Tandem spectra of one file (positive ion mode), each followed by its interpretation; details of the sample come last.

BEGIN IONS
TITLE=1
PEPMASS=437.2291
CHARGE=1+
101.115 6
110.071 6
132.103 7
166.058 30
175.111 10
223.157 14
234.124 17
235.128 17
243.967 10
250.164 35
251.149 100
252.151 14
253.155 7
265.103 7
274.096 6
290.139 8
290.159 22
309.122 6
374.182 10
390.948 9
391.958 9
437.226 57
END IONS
Low-mass fragments fit 110.071 C5H8N3+.

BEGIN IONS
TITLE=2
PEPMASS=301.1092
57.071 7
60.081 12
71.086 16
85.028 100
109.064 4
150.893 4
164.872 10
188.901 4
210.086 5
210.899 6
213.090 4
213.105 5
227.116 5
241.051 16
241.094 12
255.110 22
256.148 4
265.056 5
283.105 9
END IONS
Low-mass fragments fit 85.028 C4H5O2+, 71.086 C5H11+, 60.081 C3H10N+, 57.071 C4H9+. Commonly read as 85.028 (the acylcarnitine marker), though other structures fit.

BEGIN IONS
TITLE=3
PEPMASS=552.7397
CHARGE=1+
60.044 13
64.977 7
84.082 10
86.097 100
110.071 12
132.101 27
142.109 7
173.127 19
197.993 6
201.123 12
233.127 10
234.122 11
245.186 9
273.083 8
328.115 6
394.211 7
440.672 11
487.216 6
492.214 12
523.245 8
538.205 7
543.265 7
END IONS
Low-mass fragments fit 86.097 C5H12N+, 60.044 C2H6NO+. Commonly read as 86.097 (leucine or isoleucine immonium), though other structures fit.

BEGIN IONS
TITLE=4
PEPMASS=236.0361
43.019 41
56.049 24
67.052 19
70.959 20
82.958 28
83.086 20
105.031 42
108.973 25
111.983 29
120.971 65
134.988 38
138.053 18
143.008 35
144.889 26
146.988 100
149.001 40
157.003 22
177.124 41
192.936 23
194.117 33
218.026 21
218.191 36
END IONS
Losses from the precursor: H2O to 218.026. Low-mass fragments fit 56.049 C3H6N+.

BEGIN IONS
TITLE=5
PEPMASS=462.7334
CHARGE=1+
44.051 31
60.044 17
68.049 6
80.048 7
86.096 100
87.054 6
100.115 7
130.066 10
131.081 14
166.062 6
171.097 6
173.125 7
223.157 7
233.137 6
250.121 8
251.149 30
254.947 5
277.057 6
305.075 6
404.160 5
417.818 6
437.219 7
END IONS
Low-mass fragments fit 131.081 C5H11N2O2+, 86.096 C5H12N+, 68.049 C4H6N+, 60.044 C2H6NO+. Commonly read as 86.096 (leucine or isoleucine immonium), though other structures fit.

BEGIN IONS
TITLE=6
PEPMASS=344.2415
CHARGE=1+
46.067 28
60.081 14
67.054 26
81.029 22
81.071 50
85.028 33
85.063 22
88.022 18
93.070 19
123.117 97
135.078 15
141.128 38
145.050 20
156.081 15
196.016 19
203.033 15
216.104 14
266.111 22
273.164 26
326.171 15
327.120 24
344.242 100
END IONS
Tentative composition C18H34NO5+.

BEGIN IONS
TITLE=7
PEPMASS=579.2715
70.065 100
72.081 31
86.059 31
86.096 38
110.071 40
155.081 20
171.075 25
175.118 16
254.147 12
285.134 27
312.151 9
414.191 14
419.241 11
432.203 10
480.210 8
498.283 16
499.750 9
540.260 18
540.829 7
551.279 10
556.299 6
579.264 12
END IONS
Low-mass fragments fit 86.096 C5H12N+, 86.059 C4H8NO+, 72.081 C4H10N+, 70.065 C4H8N+. Commonly read as 86.096 (leucine or isoleucine immonium), 70.065 (proline immonium), though other structures fit.

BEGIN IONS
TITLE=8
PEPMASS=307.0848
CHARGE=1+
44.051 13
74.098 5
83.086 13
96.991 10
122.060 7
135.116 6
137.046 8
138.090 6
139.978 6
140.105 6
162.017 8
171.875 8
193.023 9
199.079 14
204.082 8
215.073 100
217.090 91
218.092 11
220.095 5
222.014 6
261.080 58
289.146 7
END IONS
Losses from the precursor: CH2O2 to 261.080. Low-mass fragments fit 135.116 C10H15+, 83.086 C6H11+.

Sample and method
Sample origin: Homo sapiens
MS platform: 6545 Q-TOF LC/MS
Study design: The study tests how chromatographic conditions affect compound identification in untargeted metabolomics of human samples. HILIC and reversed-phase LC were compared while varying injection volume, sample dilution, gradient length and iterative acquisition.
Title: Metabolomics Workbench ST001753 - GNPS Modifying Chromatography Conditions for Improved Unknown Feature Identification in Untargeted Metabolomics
